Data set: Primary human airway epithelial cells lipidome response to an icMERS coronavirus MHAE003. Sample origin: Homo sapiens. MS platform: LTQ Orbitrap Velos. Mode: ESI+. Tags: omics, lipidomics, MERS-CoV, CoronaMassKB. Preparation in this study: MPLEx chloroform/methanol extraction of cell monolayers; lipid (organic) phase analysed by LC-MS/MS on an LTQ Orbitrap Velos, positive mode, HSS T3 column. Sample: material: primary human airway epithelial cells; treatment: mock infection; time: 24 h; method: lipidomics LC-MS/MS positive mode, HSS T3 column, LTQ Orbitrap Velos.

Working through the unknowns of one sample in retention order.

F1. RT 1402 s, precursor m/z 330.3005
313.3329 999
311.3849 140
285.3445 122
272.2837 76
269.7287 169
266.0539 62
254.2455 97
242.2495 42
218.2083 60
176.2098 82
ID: Best ion formula, uncertain: C19H40NO3+. Much of the strong signal is not assigned to this ion.

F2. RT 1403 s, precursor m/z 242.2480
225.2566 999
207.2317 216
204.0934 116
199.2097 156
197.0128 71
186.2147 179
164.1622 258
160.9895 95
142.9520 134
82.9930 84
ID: Best ion formula, uncertain: C15H32NO+. A better scan would help confirm this. Much of the strong signal is not assigned to this ion.

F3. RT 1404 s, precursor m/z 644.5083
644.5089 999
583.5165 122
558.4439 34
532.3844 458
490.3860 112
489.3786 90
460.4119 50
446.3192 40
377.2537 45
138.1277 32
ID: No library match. Ranked ion formulas (unconfirmed): C36H70NO8+ (88% of fragment height). Fragments with one fitting formula: 138.1277 C9H16N+.

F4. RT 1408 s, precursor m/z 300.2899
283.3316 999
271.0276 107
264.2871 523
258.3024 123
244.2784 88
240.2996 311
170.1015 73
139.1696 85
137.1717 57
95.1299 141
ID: Ion formula C18H38NO2+; adduct and structure open.

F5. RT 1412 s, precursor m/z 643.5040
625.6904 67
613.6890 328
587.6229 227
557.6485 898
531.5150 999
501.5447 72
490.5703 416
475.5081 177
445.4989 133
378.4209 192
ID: Likely inorganic or metal-containing ion. A better scan would help confirm this. (p = 0.77)

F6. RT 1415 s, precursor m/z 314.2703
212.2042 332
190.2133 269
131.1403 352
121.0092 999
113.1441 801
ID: Best ion formula, uncertain: C18H36NO3+. A better scan would help confirm this. Much of the strong signal is not assigned to this ion.

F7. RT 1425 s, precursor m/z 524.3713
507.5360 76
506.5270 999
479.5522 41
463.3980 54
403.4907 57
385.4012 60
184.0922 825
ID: Best ion formula, uncertain: C26H55NO7P+. A better scan would help confirm this. Much of the strong signal is not assigned to this ion.

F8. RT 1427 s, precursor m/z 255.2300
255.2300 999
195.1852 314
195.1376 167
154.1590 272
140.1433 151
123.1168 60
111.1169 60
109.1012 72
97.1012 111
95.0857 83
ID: C16H31O2+; most likely C16H30O2 as [M+H]+. No structure assigned.

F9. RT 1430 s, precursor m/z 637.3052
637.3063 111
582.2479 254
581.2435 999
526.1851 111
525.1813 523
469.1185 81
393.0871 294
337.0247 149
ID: Best ion formula, uncertain: C33H51O8P2+. (p = 0.58).
Fragment ions: 637.3063: precursor; 581.2435: C29H43O8P2+ (loss of C4H8); 525.1813: C25H35O8P2+; 469.1185: C21H27O8P2+; 393.0871: C15H23O8P2+

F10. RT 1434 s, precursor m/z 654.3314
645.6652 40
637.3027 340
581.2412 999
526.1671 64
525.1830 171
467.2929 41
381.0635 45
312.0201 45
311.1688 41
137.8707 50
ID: Best ion formula, uncertain: C33H54NO8P2+. (p = 0.58).
Structure candidates for C33H50O8P2 [M+NH4]+, most likely first: CC(C)(C)c1ccc(OP2(=O)OCC3(CO2)COP(=O)(Oc2ccc(C(C)(C)C)cc2C(C)(C)C)OC3)c(C(C)(C)C)c1 (33%); not listed (67%)
Fragment ions: 637.3027: C33H51O8P2+ (loss of NH3); 581.2412: C29H43O8P2+ (loss of C4H11N); 525.1830: C25H35O8P2+; 467.2929: C26H44O5P+; 381.0635: C17H19O6P2+

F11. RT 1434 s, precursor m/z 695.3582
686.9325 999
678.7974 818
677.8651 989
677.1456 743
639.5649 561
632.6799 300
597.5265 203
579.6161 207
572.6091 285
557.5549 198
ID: Best ion formula, uncertain: C35H57N2O8P2+. This ion alone may not settle the call. Much of the strong signal is not assigned to this ion.

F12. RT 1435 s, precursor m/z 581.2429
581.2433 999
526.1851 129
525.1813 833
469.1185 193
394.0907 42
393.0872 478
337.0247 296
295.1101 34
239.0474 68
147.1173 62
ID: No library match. Formula: undetermined. Neutral losses: C4H8 to 525.1813. Fragments with one fitting formula: 147.1173 C11H15+.

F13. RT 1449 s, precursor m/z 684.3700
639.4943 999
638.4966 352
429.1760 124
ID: Likely siloxane background ion. A better scan would help confirm this. (p = 0.93)

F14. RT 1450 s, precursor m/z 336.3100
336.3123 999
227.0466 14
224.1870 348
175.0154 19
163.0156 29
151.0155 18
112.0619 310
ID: Tentatively CC(C)(C)CC(C)(C)Nc1ncnc(NC(C)(C)CC(C)(C)C)n1 (C19H37N5, [M+H]+). (p = 0.66).
Structure candidates for C19H37N5 [M+H]+, most likely first: CC(C)(C)CC(C)(C)Nc1ncnc(NC(C)(C)CC(C)(C)C)n1 (66%); 2-N,4-N-bis(2-ethylhexyl)-1,3,5-triazine-2,4-diamine, CCCCC(CC)CNc1ncnc(NCC(CC)CCCC)n1 (6%); CCC(C)(C)C(C)(C)Nc1ncnc(NC(C)(C)C(C)(C)CC)n1 (5%); not listed (23%)
Fragment ions: 336.3123: precursor; 224.1870: C11H22N5+

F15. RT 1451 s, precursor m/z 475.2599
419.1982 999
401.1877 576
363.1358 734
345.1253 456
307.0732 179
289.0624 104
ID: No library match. Ranked ion formulas (unconfirmed): C27H40O5P+ (100% of fragment height); C29H35N2O4+ (97% of fragment height). Neutral losses: C4H8 to 419.1982.

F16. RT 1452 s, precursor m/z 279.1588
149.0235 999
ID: Tentatively Dibutyl phthalate, CCCCOC(=O)c1ccccc1C(=O)OCCCC or a related isomer (C16H22O4, [M+H]+). (p = 0.52).
Structure candidates for C16H22O4 [M+H]+, most likely first: Dibutyl phthalate, CCCCOC(=O)c1ccccc1C(=O)OCCCC (52%); Diisobutyl phthalate, CC(C)COC(=O)c1ccccc1C(=O)OCC(C)C (7%); MEHP, CCCCC(CC)COC(=O)c1ccccc1C(=O)O (5%); not listed (36%)
Fragment ions: 149.0235: C8H5O3+

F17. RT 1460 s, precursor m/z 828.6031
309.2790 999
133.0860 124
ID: Tentatively CCCCCCCCC=CCCCCCCCC(=O)OCCOCCOCCOCCOCCOCCOCCOCCOCCOCCOCCOCCO or a related isomer (C42H82O14, [M+NH4]+). (p = 0.58).
Structure candidates for C42H82O14 [M+NH4]+, most likely first: CCCCCCCCC=CCCCCCCCC(=O)OCCOCCOCCOCCOCCOCCOCCOCCOCCOCCOCCOCCO (58%); CCCCCCCCC=CCCCCCCCC(=O)C(O)COCCOCCOCCOCCOCCOCCOCCOCCOCCOCCOCCO (5%); not listed (37%)
Fragment ions: 309.2790: C20H37O2+; 133.0860: C6H13O3+

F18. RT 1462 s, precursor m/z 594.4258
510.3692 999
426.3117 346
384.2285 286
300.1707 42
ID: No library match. Ranked ion formulas (unconfirmed): C34H61NO5P+ (100% of fragment height).

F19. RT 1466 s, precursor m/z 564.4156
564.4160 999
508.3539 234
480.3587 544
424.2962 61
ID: Best ion formula, uncertain: C35H54N3O3+. (p = 0.52).
Fragment ions: 564.4160: precursor; 508.3539: C31H46N3O3+ (loss of C4H8); 480.3587: C30H46N3O2+ (loss of C5H8O); 424.2962: C26H38N3O2+

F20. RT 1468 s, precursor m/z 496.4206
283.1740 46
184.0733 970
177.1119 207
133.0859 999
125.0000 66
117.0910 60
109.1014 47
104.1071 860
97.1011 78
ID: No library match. Formula: undetermined. Fragments with one fitting formula: 104.1071 C5H14NO+, 97.1011 C7H13+.

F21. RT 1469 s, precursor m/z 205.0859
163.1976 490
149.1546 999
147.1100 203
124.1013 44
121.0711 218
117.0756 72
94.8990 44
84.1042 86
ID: Ion formula C12H13O3+; adduct and structure open. A better scan would help confirm this. Much of the strong signal is not assigned to this ion.

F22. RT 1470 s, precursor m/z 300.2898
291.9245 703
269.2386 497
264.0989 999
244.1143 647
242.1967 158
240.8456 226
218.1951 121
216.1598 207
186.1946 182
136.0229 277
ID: Ion formula C18H38NO2+; adduct and structure open. Much of the strong signal is not assigned to this ion.

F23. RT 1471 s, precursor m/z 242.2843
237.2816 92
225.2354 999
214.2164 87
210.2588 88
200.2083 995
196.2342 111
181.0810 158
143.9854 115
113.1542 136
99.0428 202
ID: Ion formula C16H36N+; adduct and structure open. Much of the strong signal is not assigned to this ion.

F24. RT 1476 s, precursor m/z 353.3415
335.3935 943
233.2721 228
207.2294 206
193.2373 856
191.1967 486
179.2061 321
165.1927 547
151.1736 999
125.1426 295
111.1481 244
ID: Ion formula C23H45O2+; adduct and structure open. A better scan would help confirm this. Much of the strong signal is not assigned to this ion.

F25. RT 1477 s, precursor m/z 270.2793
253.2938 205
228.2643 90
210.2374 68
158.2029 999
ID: Best ion formula, uncertain: C17H36NO+. A better scan would help confirm this.

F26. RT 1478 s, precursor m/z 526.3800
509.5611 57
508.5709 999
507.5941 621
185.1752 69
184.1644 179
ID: Best ion formula, uncertain: C26H55NO7P+. The selected precursor is its M+2 isotope peak.

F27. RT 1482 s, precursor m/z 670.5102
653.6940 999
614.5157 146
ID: Likely inorganic or metal-containing ion. A better scan would help confirm this. (p = 0.78)

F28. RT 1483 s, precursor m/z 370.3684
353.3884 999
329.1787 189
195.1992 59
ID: Best ion formula, uncertain: C23H48NO2+. A better scan would help confirm this. Much of the strong signal is not assigned to this ion.

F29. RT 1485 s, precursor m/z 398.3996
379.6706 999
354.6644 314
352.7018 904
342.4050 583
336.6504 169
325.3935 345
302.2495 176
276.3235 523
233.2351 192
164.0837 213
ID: Best ion formula, uncertain: C25H52NO2+. A better scan would help confirm this. Much of the strong signal is not assigned to this ion.

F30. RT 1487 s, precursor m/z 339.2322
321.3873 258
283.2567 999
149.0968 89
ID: Ion formula C23H31O2+; adduct and structure open. A better scan would help confirm this. Much of the strong signal is not assigned to this ion.

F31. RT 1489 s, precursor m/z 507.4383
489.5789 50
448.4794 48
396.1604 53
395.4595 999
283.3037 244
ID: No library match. Ranked ion formulas (unconfirmed): C32H59O4+ (38% of fragment height).

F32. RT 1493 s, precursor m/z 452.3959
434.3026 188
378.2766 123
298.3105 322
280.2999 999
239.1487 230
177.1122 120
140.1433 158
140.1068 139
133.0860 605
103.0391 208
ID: Best ion formula, uncertain: C24H54NO6+.

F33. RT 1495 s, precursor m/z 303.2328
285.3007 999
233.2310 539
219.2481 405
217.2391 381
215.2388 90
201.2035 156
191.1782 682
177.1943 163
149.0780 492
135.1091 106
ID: Ion formula C20H31O2+; adduct and structure open. A better scan would help confirm this. Much of the strong signal is not assigned to this ion.

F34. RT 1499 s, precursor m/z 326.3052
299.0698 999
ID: Ion formula C20H40NO2+; adduct and structure open. Much of the strong signal is not assigned to this ion.
